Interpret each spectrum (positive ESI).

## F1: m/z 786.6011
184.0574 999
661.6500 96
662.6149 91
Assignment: Best ion formula, uncertain: C44H85NO8P+. Retention 1315 s.

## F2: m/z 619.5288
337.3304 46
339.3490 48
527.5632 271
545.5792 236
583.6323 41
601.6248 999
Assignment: The ion is C39H71O5+. This scan alone may not settle the call. Some main peaks are unassigned, so the spectrum may be mixed. Retention 1358 s.

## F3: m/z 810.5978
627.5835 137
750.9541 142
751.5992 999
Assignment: Best ion formula, uncertain: C44H86NNaO8P+. This scan alone may not settle the call. Estimated probability 0.89. Retention 1326 s.
Fragment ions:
- 627.5835 C39H80O3P+ (C5H6NNaO5 lost)
- 751.5992 C43H85NaO6P+ (CHNO2 lost)

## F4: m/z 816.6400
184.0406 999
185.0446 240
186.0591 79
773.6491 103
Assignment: Best ion formula, uncertain: C46H89NO8P+. What was isolated is the M+2 isotope of that ion. Retention 1350 s.

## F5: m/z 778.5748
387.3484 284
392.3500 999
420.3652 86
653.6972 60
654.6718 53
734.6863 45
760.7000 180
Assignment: The ion is C45H81NO7P+. This scan alone may not settle the call. Retention 1351 s.

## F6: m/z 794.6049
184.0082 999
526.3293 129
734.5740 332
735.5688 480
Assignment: Tentatively the lipid PC O-36:2 (C44H86NO7P, [M+Na]+). This scan alone may not settle the call. Estimated probability 0.56. Retention 1303 s.

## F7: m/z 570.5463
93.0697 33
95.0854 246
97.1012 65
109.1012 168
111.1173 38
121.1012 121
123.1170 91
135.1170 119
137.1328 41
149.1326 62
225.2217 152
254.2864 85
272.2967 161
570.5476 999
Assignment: Small ions: 149.1326 C11H17+, 137.1328 C10H17+, 135.1170 C10H15+, 123.1170 C9H15+, 121.1012 C9H13+, 111.1173 C8H15+, 109.1012 C8H13+, 97.1012 C7H13+, 95.0854 C7H11+, 93.0697 C7H9+. Formula: undetermined. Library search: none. Retention 1366 s.

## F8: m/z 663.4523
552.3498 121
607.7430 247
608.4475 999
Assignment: The ion is C42H64O4P+. This scan alone may not settle the call. Some main peaks are unassigned, so the spectrum may be mixed. Retention 1275 s.

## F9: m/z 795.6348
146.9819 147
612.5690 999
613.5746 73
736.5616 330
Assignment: Ion C44H89N2NaO6P+, likely [M+Na]+ of C44H89N2O6P; structure open. Class: Sphingolipids. Estimated probability 0.78. Retention 1367 s.
Fragment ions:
- 146.9819 C2H5NaO4P+
- 736.5616 C41H80NNaO6P+ (C3H9N lost)

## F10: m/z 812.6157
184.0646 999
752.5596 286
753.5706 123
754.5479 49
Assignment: Ion C46H87NO8P+, likely [M+H]+ of C46H86NO8P; structure open. Class: Glycerophospholipids. This scan alone may not settle the call. Estimated probability 0.86. Retention 1321 s.
Fragment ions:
- 752.5596 C43H79NO7P+ (C3H8O lost)

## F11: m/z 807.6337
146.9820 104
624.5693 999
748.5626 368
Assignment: Tentatively the lipid SM 40:2;O2 (C45H89N2O6P, [M+Na]+). Estimated probability 0.51. Retention 1342 s.
Fragment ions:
- 146.9820 C2H5NaO4P+
- 748.5626 C42H80NNaO6P+ (C3H9N lost)

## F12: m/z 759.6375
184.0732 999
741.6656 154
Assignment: Ion C43H88N2O6P+, likely [M+H]+ of C43H87N2O6P; structure open. Class: Sphingolipids. Estimated probability 0.93. Retention 1346 s.
Fragment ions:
- 184.0732 C5H15NO4P+

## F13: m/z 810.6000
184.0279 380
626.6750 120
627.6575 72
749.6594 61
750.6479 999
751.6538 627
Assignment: Best ion formula, uncertain: C46H85NO8P+. Some main peaks are unassigned, so the spectrum may be mixed. Retention 1262 s.

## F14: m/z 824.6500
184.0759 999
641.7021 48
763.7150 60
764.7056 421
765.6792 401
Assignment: Ion C48H91NO7P+, likely [M+H]+ of C48H90NO7P; structure open. This scan alone may not settle the call. Estimated probability 0.75. Retention 1363 s.
Fragment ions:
- 184.0759 C12H10NO+

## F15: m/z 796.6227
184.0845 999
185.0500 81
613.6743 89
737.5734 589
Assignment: Best ion formula, uncertain: C46H87NO7P+. This scan alone may not settle the call. Retention 1292 s.

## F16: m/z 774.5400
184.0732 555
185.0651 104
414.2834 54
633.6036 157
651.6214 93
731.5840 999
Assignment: Best ion formula, uncertain: C45H77NO7P+. This scan alone may not settle the call. Some main peaks are unassigned, so the spectrum may be mixed. Retention 1321 s.

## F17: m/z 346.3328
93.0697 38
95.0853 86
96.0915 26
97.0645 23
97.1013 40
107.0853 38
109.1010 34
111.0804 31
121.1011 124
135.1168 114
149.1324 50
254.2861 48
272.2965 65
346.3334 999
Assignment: Small ions: 135.1168 C10H15+, 121.1011 C9H13+, 111.0804 C7H11O+, 109.1010 C8H13+, 107.0853 C8H11+, 97.1013 C7H13+, 97.0645 C6H9O+, 95.0853 C7H11+, 93.0697 C7H9+. Formula: undetermined. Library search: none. Retention 1368 s.

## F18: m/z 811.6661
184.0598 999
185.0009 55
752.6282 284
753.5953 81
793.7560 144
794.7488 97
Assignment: Best ion formula, uncertain: C47H92N2O6P+. This scan alone may not settle the call. Retention 1333 s.

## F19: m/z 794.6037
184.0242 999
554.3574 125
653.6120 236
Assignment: Best ion formula, uncertain: C46H85NO7P+. Retention 1271 s.

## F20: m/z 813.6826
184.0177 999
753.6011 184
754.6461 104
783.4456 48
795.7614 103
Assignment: Best ion formula, uncertain: C47H94N2O6P+. This scan alone may not settle the call. Retention 1365 s.

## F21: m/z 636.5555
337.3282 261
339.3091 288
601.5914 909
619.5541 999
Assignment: Likely inorganic or metal-containing ion. Estimated probability 0.80. Retention 1354 s.

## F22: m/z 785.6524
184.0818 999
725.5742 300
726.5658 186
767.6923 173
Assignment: Best ion formula, uncertain: C45H90N2O6P+. Retention 1323 s.

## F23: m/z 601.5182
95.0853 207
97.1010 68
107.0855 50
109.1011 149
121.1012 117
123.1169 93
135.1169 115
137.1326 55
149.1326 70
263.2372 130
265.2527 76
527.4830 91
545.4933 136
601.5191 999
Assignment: Best ion formula, uncertain: C39H69O4+. Estimated probability 0.85. Retention 1354 s.
Fragment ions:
- 95.0853 C7H11+
- 97.1010 C7H13+
- 107.0855 C8H11+
- 109.1011 C8H13+
- 121.1012 C9H13+
- 123.1169 C9H15+
- 135.1169 C10H15+
- 137.1326 C10H17+
- 149.1326 C11H17+
- 263.2372 C18H31O+
- 265.2527 C18H33O+
- 527.4830 C36H63O2+ (C3H6O2 lost)
- 545.4933 C36H65O3+ (C3H4O lost)
- 601.5191 precursor

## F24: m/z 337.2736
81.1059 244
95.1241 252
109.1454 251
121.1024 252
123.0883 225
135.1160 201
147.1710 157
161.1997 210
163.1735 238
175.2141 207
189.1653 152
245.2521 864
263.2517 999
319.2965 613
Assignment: Best ion formula, uncertain: C21H37O3+. This scan alone may not settle the call. Retention 1356 s.

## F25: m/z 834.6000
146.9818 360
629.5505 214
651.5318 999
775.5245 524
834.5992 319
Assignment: Best ion formula, uncertain: C46H86NNaO8P+. Class: Glycerophospholipids. Estimated probability 0.59. Retention 1296 s.
Fragment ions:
- 146.9818 C2H5NaO4P+
- 629.5505 C41H73O4+
- 775.5245 C43H77NaO8P+ (C3H9N lost)
- 834.5992 precursor

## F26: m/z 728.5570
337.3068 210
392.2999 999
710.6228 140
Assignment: Best ion formula, uncertain: C41H79NO7P+. This scan alone may not settle the call. Retention 1331 s.

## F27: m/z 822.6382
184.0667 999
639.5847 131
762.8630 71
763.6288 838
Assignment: Best ion formula, uncertain: C48H89NO7P+. This scan alone may not settle the call. Some main peaks are unassigned, so the spectrum may be mixed. Retention 1308 s.

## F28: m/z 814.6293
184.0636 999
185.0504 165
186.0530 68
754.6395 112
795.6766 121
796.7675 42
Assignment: The ion is C46H89NO8P+. This scan alone may not settle the call. Retention 1333 s.

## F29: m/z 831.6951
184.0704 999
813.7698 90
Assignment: Best ion formula, uncertain: C47H96N2O7P+. This scan alone may not settle the call. Retention 1358 s.

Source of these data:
Source: Homo sapiens
Instrument: LTQ Velos ETD
Study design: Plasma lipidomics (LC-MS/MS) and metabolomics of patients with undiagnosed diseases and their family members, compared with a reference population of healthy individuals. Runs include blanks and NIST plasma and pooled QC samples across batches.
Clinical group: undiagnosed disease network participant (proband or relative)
Method: LC-MS/MS lipidomics, positive mode
Material: blood plasma
Data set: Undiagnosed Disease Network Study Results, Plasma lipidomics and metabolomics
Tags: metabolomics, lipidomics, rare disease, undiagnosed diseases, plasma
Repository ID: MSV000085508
